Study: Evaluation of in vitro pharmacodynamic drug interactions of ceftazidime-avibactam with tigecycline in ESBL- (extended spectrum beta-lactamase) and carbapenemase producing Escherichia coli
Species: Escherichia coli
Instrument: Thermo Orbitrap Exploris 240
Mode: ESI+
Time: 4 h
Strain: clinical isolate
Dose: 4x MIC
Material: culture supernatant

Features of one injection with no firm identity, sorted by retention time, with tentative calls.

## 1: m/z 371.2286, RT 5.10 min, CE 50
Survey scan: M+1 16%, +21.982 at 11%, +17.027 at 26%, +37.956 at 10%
(70.065,999) "C4H8N+"|(94.062,395)|(127.087,601) "C6H11N2O+"|(218.170,495)
Annotation: C17H31N4O5+; most likely C17H30N4O5 as [M+H]+. No structure assigned. Class: Polypeptides. A better scan would help confirm this.
Structure candidates for C17H30N4O5 [M+H]+, most likely first: CC(C)C(NC(=O)C(NC(=O)C1CCCN1C(=O)CN)C(C)C)C(=O)O (in silico) (20%); something else (80%)

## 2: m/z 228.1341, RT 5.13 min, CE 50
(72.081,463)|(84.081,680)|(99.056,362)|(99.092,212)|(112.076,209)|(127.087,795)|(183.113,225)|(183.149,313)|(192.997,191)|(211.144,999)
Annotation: By mass alone: 127.087 C6H11N2O+, 99.092 C5H11N2+, 84.081 C5H10N+, 72.081 C4H10N+. No formula scored well. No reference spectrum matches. The spectrum may be mixed.

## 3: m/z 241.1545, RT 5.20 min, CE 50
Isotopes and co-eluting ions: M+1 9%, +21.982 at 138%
(70.065,321) "C4H8N+"|(72.076,194)|(72.081,999) "C4H10N+"|(86.096,561) "C5H12N+"|(241.156,226) "C12H21N2O3+ (precursor)"
Annotation: Ion formula probably C12H21N2O3+.

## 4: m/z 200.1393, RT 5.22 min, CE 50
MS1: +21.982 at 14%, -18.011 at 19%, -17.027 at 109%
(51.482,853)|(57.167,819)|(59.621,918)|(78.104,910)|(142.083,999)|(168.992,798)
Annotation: Ion formula probably C9H18N3O2+. Another ion of the same compound would help confirm this. Some main peaks are unassigned, so the spectrum may be mixed.

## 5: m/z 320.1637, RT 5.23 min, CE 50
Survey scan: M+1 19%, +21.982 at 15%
(86.097,999) "C5H12N+"|(104.053,757) "C4H10NS+"|(217.136,618) "C10H21N2OS+"|(220.924,481)
Annotation: C13H26N3O4S+; most likely C13H25N3O4S as [M+H]+. No structure assigned.
Structure candidates for C13H25N3O4S [M+H]+, most likely first: Met-Leu-Gly, CSCCC(N)C(=O)NC(CC(C)C)C(=O)NCC(=O)O (26%); Met-Ile-Gly, CCC(C)C(NC(=O)C(N)CCSC)C(=O)NCC(=O)O (17%); Ile-Met-Gly, CCC(C)C(N)C(=O)NC(CCSC)C(=O)NCC(=O)O (6%); Leu-Met-Gly, CSCCC(NC(=O)C(N)CC(C)C)C(=O)NCC(=O)O (6%); something else (45%)

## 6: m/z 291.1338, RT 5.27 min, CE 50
(53.487,93)|(70.065,97) "C4H8N+"|(91.295,85)|(98.096,999) "C6H12N+"|(228.459,98)
Annotation: C15H19N2O4+; most likely C15H18N2O4 as [M+H]+. No structure assigned. The spectrum may be mixed.

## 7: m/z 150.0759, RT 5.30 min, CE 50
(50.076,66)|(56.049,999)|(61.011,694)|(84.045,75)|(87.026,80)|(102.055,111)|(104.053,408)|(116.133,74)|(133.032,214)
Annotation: C5H12NO4+; most likely C5H11NO4 as [M+H]+. No structure assigned. Some main peaks are unassigned, so the spectrum may be mixed. The spectrum may be mixed.

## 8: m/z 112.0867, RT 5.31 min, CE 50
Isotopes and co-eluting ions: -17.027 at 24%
(70.065,603) "C4H8N+"|(84.081,450)|(95.060,999) "C5H7N2+"|(112.087,599) "C5H10N3+ (precursor)"
Annotation: C5H10N3+; most likely C5H9N3 as [M+H]+. No structure assigned.

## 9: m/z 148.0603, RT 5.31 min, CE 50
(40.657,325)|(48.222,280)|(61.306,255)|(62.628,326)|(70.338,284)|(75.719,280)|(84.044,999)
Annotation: Composition C5H10NO4+; not identified further. A better scan would help confirm this. Some main peaks are unassigned, so the spectrum may be mixed. The spectrum may be mixed.

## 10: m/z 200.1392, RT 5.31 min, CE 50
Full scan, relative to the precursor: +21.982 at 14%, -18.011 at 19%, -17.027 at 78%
(62.024,688) "CH4NO2+"|(84.081,705) "C5H10N+"|(92.009,703)|(99.056,999) "C4H7N2O+"
Annotation: Ion formula probably C9H18N3O2+.

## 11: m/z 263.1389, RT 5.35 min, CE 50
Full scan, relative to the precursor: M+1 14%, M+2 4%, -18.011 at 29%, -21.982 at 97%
(58.095,47)|(58.576,52)|(70.065,999) "C4H8N+"|(121.107,46)|(228.408,228)|(257.570,49)
Annotation: C14H19N2O3+; most likely C14H18N2O3 as [M+H]+. No structure assigned. A better scan would help confirm this.
Structure candidates for C14H18N2O3 [M+H]+, most likely first: Prolylyphenylalanine, O=C(O)C(Cc1ccccc1)NC(=O)C1CCCN1 (10%); something else (90%)

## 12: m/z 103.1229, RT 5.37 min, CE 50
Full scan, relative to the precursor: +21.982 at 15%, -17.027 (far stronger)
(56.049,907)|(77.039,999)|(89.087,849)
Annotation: Ion formula probably C5H15N2+.

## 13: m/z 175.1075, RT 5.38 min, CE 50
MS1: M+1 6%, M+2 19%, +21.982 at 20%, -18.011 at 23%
(42.088,301)|(50.754,335)|(52.177,316)|(70.065,685) "C4H8N+"|(84.081,715) "C5H10N+"|(101.155,341)|(105.208,334)|(112.076,999) "C6H10NO+"
Annotation: Composition C7H15N2O3+; not identified further.
Structure candidates for C7H14N2O3 [M+H]+, most likely first: N-epsilon-Formyl-L-lysine, NC(CCCCNC=O)C(=O)O (14%); something else (86%)

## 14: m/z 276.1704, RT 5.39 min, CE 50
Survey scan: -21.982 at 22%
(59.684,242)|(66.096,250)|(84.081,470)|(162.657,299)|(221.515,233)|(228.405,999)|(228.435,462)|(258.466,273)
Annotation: Composition C15H22N3O2+; not identified further. A better scan would help confirm this. Some main peaks are unassigned, so the spectrum may be mixed.

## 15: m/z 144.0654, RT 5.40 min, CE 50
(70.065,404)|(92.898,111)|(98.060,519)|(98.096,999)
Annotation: Composition C6H10NO3+; not identified further. The spectrum may be mixed.

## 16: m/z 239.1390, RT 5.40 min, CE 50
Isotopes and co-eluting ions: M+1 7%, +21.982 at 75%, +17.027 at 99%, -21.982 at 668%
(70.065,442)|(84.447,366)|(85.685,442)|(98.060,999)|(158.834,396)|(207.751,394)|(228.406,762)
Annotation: Composition C12H19N2O3+; not identified further. A better scan would help confirm this. Some main peaks are unassigned, so the spectrum may be mixed.

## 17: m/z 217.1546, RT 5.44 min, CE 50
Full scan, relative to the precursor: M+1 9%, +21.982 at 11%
(55.054,184) "C4H7+"|(72.081,999) "C4H10N+"|(80.907,16)|(84.011,17)
Annotation: C10H21N2O3+; most likely C10H20N2O3 as [M+H]+. No structure assigned.
Structure candidates for C10H20N2O3 [M+H]+, most likely first: Valylvaline, CC(C)C(N)C(=O)NC(C(=O)O)C(C)C (30%); something else (70%)

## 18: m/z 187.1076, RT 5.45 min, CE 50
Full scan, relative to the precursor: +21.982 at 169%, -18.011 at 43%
(70.065,999) "C4H8N+"|(73.660,226)|(85.679,232)|(91.655,232)
Annotation: [M+H]+ of C8H14N2O3; a weak lead is Alanyl-proline, CC(N)C(=O)N1CCCC1C(=O)O or something close to it. A better scan would help confirm this.
Structure candidates for C8H14N2O3 [M+H]+, most likely first: Alanyl-proline, CC(N)C(=O)N1CCCC1C(=O)O (57%); something else (43%)

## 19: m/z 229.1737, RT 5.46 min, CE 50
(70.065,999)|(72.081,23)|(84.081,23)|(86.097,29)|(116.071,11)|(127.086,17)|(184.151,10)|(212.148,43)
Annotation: Composition C11H22N3O2+; not identified further. What was isolated is the M+1 isotope of that ion. The spectrum may be mixed.

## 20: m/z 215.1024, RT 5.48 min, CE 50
(55.054,12)|(68.049,14)|(70.065,999) "C4H8N+"|(71.019,13)|(72.081,27)|(73.930,13)|(84.044,22)|(116.070,20)|(132.065,43) "C5H10NO3+"
Annotation: C9H15N2O4+; most likely C9H14N2O4 as [M+H]+. No structure assigned. Class: Carboxylic acids and derivatives. The spectrum may be mixed.

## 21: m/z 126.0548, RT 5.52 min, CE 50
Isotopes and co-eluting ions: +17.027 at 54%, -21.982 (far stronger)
(54.287,270)|(55.443,227)|(61.669,227)|(70.065,846) "C4H8N+"|(126.055,999) "C6H8NO2+ (precursor)"
Annotation: Composition C6H8NO2+; not identified further. A better scan would help confirm this.

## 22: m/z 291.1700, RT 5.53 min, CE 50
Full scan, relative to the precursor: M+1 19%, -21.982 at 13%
(70.065,137) "C4H8N+"|(98.096,999) "C6H12N+"|(113.857,106)|(187.917,108)
Annotation: C16H23N2O3+; most likely C16H22N2O3 as [M+H]+. No structure assigned.
Structure candidates for C16H22N2O3 [M+H]+, most likely first: ethyl piperidinoacetylaminobenzoate, CCOC(=O)c1ccc(NC(=O)CN2CCCCC2)cc1 (49%); something else (51%)

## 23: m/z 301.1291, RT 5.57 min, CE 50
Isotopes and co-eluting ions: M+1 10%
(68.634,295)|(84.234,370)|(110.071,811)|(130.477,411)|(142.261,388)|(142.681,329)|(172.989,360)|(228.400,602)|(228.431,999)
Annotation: Ion formula probably C15H17N4O3+. A better scan would help confirm this. Some main peaks are unassigned, so the spectrum may be mixed.

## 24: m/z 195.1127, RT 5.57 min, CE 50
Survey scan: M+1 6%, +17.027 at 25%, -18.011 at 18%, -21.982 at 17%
(64.065,175)|(70.065,999) "C4H8N+"|(73.104,195)|(81.047,215)|(84.045,241) "C4H6NO+"|(98.060,618) "C5H8NO+"|(195.113,646) "C10H15N2O2+ (precursor)"
Annotation: Ion formula probably C10H15N2O2+.

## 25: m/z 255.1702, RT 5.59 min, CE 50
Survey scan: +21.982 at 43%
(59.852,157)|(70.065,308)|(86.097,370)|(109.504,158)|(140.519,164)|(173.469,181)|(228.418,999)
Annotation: Ion formula probably C13H23N2O3+. Some main peaks are unassigned, so the spectrum may be mixed.

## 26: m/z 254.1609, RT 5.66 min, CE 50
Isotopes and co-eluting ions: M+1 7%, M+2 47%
(70.065,650) "C4H8N+"|(98.060,480) "C5H8NO+"|(112.076,96) "C6H10NO+"|(125.071,564) "C6H9N2O+"|(166.134,91) "C9H16N3+"|(167.118,609) "C9H15N2O+"|(194.129,574) "C10H16N3O+"|(195.113,999) "C10H15N2O2+"|(209.129,232)|(254.161,429) "C11H20N5O2+ (precursor)"
Annotation: [M+H]+ of C11H19N5O2; a weak lead is Verpacamide A, NC(N)=NCCCC1NC(=O)C2CCCN2C1=O or something close to it. Class: Carboxylic acids and derivatives.
Structure candidates for C11H19N5O2 [M+H]+, most likely first: Verpacamide A, NC(N)=NCCCC1NC(=O)C2CCCN2C1=O (66%); something else (34%)

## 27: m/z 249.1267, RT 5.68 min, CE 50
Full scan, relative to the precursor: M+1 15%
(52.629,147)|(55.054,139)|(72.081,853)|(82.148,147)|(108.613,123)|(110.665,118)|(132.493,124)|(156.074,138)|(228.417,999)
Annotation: Composition C10H21N2O3S+; not identified further. A better scan would help confirm this. Some main peaks are unassigned, so the spectrum may be mixed.

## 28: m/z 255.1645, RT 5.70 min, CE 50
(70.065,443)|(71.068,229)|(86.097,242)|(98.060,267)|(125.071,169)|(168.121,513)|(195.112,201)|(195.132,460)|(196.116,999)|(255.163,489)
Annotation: Composition C11H20N5O2+; not identified further. What was isolated is the M+1 isotope of that ion.

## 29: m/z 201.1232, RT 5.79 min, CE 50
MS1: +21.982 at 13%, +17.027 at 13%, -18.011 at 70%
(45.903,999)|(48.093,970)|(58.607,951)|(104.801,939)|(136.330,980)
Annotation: Composition C9H17N2O3+; not identified further. A better scan would help confirm this. Some main peaks are unassigned, so the spectrum may be mixed.

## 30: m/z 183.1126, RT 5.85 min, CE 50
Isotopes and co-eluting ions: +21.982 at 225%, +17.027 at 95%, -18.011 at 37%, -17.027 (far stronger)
(51.457,744)|(70.065,999) "C4H8N+"|(84.045,613) "C4H6NO+"|(87.686,647)|(183.113,860) "C9H15N2O2+ (precursor)"
Annotation: Composition C9H15N2O2+; not identified further. Another ion of the same compound would help confirm this.

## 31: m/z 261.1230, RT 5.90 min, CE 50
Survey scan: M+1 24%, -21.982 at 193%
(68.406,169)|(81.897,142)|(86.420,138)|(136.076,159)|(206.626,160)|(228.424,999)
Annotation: Composition C14H17N2O3+; not identified further. A better scan would help confirm this. Some main peaks are unassigned, so the spectrum may be mixed.

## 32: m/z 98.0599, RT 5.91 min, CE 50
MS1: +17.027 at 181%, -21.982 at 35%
(55.054,336) "C4H7+"|(65.909,240)|(70.065,999) "C4H8N+"|(98.060,307) "C5H8NO+ (precursor)"
Annotation: C5H8NO+; most likely C5H7NO as [M+H]+. No structure assigned.

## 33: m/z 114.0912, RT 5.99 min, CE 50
(42.004,259)|(44.049,999) "C2H6N+"|(68.050,489) "C4H6N+"|(114.091,944) "C6H12NO+ (precursor)"
Annotation: C6H12NO+; most likely C6H11NO as [M+H]+. No structure assigned. The spectrum may be mixed.

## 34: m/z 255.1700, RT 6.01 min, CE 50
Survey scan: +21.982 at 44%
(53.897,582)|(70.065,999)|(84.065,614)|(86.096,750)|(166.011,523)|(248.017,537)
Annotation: Ion formula probably C13H23N2O3+.
